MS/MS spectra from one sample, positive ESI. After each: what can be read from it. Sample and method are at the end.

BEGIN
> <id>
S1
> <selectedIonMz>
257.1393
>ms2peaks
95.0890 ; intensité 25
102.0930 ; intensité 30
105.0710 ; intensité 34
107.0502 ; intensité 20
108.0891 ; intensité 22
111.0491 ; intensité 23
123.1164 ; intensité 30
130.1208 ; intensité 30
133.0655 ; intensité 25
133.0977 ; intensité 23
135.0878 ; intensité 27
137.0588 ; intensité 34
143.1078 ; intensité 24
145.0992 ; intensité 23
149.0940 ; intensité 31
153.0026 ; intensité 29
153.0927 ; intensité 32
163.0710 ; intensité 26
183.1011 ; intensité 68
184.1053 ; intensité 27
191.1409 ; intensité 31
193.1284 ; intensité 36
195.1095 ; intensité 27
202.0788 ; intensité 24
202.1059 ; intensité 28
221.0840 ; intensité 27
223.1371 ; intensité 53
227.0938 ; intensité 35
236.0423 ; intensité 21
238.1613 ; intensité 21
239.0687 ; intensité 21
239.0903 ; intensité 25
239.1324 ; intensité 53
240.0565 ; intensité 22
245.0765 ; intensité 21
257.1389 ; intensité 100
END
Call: Tentative composition C13H21O5+. A better scan would help confirm this. Some main peaks are unassigned, so the spectrum may be mixed. tR 140 s.

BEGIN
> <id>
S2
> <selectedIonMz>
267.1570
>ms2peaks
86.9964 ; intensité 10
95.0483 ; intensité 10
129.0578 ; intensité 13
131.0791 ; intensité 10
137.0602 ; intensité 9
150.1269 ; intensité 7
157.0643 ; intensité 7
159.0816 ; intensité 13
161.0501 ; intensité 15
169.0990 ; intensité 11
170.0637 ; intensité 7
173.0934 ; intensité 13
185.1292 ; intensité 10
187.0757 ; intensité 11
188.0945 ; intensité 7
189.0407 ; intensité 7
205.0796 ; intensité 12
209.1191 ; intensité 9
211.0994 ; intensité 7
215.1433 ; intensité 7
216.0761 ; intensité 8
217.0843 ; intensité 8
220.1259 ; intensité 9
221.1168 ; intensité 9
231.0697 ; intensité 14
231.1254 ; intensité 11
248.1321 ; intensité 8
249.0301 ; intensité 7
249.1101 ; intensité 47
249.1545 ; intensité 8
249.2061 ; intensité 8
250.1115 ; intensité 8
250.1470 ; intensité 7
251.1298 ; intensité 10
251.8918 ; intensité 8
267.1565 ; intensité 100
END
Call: Tentative composition C15H23O4+. A better scan would help confirm this. tR 149 s.

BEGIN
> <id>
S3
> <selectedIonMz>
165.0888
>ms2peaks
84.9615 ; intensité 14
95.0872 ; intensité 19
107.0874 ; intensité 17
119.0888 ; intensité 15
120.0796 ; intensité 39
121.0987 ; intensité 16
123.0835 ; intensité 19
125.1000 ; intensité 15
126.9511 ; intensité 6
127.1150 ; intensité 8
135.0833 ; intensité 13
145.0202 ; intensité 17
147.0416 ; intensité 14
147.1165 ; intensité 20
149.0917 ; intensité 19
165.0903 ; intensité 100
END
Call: Neutral losses: CO2 to 121.0987. Low-mass fragments fit 95.0872 C7H11+. tR 148 s.

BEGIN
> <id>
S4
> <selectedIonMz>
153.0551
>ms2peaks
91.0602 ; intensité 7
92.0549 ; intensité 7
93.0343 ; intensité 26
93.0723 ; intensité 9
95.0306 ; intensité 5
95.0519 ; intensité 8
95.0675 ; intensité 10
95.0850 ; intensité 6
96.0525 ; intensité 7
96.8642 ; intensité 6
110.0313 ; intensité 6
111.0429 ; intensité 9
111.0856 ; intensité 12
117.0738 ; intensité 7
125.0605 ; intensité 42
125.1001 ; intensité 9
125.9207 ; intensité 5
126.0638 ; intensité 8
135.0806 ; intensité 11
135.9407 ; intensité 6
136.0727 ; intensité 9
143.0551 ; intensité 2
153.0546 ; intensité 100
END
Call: Likely formula C8H8O3 ([M+H]+, ion C8H9O3+). tR 147 s.

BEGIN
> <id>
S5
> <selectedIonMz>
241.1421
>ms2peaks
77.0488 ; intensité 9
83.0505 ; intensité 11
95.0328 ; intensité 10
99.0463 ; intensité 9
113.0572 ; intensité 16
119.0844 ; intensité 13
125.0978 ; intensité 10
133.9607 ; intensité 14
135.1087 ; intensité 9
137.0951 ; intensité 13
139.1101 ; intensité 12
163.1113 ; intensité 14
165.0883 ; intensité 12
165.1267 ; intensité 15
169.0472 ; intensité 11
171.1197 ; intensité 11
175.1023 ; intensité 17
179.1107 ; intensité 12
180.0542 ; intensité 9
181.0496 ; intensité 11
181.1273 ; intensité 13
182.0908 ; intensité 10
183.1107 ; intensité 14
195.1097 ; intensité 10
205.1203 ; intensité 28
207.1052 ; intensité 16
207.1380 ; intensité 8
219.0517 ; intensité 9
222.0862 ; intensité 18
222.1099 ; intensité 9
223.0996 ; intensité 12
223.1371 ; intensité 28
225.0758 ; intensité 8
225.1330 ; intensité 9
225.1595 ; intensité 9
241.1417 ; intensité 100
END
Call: Tentative composition C13H21O4+. A better scan would help confirm this. tR 143 s.

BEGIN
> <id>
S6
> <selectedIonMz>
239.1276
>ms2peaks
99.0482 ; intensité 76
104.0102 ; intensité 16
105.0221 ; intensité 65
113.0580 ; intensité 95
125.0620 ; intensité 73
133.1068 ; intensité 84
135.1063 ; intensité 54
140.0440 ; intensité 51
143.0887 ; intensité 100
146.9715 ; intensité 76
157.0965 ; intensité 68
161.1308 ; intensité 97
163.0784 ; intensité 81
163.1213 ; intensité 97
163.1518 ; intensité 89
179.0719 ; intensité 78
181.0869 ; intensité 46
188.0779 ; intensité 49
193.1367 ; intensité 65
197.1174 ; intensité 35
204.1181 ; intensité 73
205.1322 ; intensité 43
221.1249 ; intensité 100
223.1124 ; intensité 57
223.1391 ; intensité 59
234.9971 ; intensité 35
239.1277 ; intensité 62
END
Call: Tentative composition C13H19O4+. Another ion of the same compound would help confirm this. Some main peaks are unassigned, so the spectrum may be mixed. tR 141 s.

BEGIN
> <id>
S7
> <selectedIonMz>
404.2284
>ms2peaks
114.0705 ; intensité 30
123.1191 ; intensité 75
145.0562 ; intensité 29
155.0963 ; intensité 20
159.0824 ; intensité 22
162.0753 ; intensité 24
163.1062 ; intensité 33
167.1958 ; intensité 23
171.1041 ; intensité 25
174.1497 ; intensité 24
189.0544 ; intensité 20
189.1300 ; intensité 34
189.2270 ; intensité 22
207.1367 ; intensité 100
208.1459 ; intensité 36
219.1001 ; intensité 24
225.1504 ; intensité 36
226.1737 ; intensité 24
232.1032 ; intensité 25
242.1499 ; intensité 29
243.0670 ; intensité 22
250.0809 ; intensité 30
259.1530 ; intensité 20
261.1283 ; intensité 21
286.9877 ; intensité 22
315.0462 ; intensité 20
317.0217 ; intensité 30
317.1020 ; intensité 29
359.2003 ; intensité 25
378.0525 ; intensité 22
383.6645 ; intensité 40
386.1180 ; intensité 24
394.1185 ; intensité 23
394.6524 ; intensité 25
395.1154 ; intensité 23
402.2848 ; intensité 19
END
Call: Tentative composition C19H34NO8+. A better scan would help confirm this. Some main peaks are unassigned, so the spectrum may be mixed. tR 142 s.

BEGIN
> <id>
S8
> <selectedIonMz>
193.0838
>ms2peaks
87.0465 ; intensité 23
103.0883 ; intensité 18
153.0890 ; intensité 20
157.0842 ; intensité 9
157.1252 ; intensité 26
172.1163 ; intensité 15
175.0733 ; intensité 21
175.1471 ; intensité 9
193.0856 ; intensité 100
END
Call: Tentative composition C9H14NaO3+. Another ion of the same compound would help confirm this. tR 149 s.

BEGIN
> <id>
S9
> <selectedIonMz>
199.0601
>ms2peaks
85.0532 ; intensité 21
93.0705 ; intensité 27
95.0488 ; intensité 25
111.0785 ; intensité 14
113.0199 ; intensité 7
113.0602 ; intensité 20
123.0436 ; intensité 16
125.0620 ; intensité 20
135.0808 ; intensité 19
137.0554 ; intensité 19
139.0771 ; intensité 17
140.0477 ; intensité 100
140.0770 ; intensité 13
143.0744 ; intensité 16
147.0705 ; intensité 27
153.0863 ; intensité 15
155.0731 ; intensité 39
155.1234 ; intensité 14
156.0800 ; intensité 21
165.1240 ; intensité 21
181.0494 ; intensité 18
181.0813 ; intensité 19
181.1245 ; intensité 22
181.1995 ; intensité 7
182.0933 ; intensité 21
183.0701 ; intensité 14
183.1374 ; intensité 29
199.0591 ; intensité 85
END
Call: Likely formula C9H10O5 ([M+H]+, ion C9H11O5+). tR 141 s.

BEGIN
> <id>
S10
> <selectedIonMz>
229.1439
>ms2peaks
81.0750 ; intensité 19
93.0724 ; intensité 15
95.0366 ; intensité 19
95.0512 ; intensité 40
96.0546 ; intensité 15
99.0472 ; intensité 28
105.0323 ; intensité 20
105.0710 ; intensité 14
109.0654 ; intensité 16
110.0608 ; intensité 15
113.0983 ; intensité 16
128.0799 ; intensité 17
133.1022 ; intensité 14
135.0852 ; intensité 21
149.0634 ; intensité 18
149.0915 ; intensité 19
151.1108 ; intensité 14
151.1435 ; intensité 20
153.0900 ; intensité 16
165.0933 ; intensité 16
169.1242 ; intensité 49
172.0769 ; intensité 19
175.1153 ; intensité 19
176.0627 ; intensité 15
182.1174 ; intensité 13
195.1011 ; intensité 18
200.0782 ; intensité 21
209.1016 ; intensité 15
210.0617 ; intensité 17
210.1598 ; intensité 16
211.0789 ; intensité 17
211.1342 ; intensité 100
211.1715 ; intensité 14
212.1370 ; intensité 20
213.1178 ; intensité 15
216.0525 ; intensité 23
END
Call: Tentative composition C12H21O4+. Some main peaks are unassigned, so the spectrum may be mixed. tR 140 s.

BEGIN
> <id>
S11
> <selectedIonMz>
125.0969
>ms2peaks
83.0850 ; intensité 11 "C6H11+"
97.0998 ; intensité 9 "C7H13+"
98.0342 ; intensité 8
107.0867 ; intensité 39 "C8H11+"
125.0964 ; intensité 100 "C8H13O+ (precursor)"
END
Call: Likely formula C8H12O ([M+H]+, ion C8H13O+). (p = 0.89). tR 148 s.
Ranked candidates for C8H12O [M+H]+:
2,3-dimethylcyclohex-3-en-1-one, CC1=CCCC(=O)C1C, p=9%
3,4,4-Trimethyl-2-cyclopenten-1-one, CC1=CC(=O)CC1(C)C, p=4%
3-methylhepta-5,6-dien-2-one, C=C=CCC(C)C(C)=O, p=3%
not listed, p=84%

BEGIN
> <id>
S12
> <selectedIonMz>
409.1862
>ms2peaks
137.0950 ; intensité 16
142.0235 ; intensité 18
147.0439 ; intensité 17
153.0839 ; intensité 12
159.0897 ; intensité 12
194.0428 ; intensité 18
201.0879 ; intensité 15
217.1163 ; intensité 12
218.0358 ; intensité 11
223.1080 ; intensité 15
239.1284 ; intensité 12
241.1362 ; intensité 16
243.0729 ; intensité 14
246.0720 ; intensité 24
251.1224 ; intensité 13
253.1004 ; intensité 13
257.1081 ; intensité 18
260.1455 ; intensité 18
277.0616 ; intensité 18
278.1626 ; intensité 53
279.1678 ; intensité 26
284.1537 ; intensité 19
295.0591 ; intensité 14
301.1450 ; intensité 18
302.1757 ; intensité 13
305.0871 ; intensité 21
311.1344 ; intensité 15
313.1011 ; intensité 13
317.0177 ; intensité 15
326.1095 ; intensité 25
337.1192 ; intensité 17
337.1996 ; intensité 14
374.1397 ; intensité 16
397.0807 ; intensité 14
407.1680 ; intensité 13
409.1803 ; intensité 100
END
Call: Tentative composition C19H30NaO8+. Another ion of the same compound would help confirm this. tR 141 s.

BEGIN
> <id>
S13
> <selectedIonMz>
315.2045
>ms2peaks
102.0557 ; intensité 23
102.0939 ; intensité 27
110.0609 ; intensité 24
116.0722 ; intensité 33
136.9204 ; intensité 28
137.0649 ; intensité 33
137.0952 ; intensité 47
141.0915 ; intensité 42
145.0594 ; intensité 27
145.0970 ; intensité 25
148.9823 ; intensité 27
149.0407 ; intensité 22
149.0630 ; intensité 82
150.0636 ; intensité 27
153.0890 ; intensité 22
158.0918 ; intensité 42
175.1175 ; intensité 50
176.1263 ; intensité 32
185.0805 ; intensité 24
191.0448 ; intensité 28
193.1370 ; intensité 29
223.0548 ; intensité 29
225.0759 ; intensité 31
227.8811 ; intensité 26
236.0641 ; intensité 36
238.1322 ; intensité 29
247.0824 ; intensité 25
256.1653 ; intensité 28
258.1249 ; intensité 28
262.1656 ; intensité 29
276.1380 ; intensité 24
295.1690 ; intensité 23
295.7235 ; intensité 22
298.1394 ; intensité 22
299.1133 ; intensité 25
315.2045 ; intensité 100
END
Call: Low-mass fragments fit 145.0594 C5H9N2O3+, 116.0722 C5H10NO2+, 102.0557 C4H8NO2+. tR 142 s.

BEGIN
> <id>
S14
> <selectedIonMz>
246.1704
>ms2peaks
81.0393 ; intensité 16
93.0726 ; intensité 17
95.0511 ; intensité 26 "C6H7O+"
95.0872 ; intensité 14 "C7H11+"
99.0462 ; intensité 24
109.0694 ; intensité 13
109.1103 ; intensité 13
112.0926 ; intensité 16
121.1031 ; intensité 19 "C9H13+"
128.0688 ; intensité 10 "C6H10NO2+"
132.0637 ; intensité 16 "C5H10NO3+"
134.1107 ; intensité 11
137.0625 ; intensité 11
142.1210 ; intensité 11 "C8H16NO+"
151.1144 ; intensité 12
153.0595 ; intensité 13
153.0919 ; intensité 74 "C9H13O2+"
154.0982 ; intensité 19
163.0401 ; intensité 18
169.1213 ; intensité 45 "C10H17O2+"
170.1209 ; intensité 13
175.0998 ; intensité 10
181.0845 ; intensité 13
193.1222 ; intensité 18 "C12H17O2+"
197.0758 ; intensité 10
204.0956 ; intensité 14
209.1461 ; intensité 19
211.0242 ; intensité 13
211.0965 ; intensité 11
211.1333 ; intensité 100 "C12H19O3+"
211.1776 ; intensité 14
212.1362 ; intensité 11
213.1077 ; intensité 12
227.1301 ; intensité 10
229.1439 ; intensité 62 "C12H21O4+"
246.1700 ; intensité 49 "C12H24NO4+ (precursor)"
END
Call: Tentative composition C12H24NO4+. (p = 0.88). tR 142 s.

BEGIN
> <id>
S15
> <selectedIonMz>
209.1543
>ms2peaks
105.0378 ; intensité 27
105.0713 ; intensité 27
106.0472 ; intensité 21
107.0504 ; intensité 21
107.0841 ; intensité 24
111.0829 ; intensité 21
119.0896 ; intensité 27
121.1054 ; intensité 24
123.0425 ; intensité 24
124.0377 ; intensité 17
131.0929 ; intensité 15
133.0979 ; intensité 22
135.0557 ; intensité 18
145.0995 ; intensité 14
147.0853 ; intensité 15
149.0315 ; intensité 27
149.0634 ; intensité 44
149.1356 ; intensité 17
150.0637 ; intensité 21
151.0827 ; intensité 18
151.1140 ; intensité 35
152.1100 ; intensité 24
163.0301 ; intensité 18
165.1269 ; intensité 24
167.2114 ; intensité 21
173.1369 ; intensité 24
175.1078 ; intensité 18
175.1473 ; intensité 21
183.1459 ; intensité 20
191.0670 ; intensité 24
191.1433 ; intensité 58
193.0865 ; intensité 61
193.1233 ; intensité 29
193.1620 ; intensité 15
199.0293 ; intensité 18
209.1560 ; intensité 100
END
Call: Tentative composition C13H21O2+. Some main peaks are unassigned, so the spectrum may be mixed. tR 150 s.

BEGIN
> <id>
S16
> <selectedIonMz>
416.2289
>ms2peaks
102.0896 ; intensité 5 "C5H12NO+"
115.0464 ; intensité 7
123.1178 ; intensité 13 "C9H15+"
131.0834 ; intensité 5
145.0486 ; intensité 7 "C6H9O4+"
151.0357 ; intensité 5
159.0647 ; intensité 11 "C7H11O4+"
160.0580 ; intensité 6
166.1567 ; intensité 6
176.0876 ; intensité 7
179.0717 ; intensité 5 "C10H11O3+"
179.0957 ; intensité 4
184.0763 ; intensité 5 "C12H10NO+"
202.1072 ; intensité 19 "C9H16NO4+"
216.1221 ; intensité 67 "C10H18NO4+"
217.1287 ; intensité 14
218.1280 ; intensité 10
221.1459 ; intensité 5
231.0752 ; intensité 4
241.0989 ; intensité 5
241.1391 ; intensité 5
243.1378 ; intensité 5
247.1100 ; intensité 6
255.0682 ; intensité 5
255.1509 ; intensité 5
265.0879 ; intensité 5
266.0810 ; intensité 6
272.1180 ; intensité 5
298.1765 ; intensité 7
324.8732 ; intensité 7
330.1060 ; intensité 6
365.1761 ; intensité 6
369.2518 ; intensité 5
380.2269 ; intensité 7
414.2180 ; intensité 7
416.2261 ; intensité 100 "C20H34NO8+ (precursor)"
END
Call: Likely formula C20H33NO8 ([M+H]+, ion C20H34NO8+). A better scan would help confirm this. (p = 0.91). tR 153 s.
Ranked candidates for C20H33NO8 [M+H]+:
COC(=O)CCC(=O)OCCN1C(C)(C)CC(OC(=O)CCC(=O)O)CC1(C)C (in silico), p=16%
not listed, p=84%

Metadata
Instrument: maXis
Sample: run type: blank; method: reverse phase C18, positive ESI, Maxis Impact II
Dataset: Lululemon clothes study
Repository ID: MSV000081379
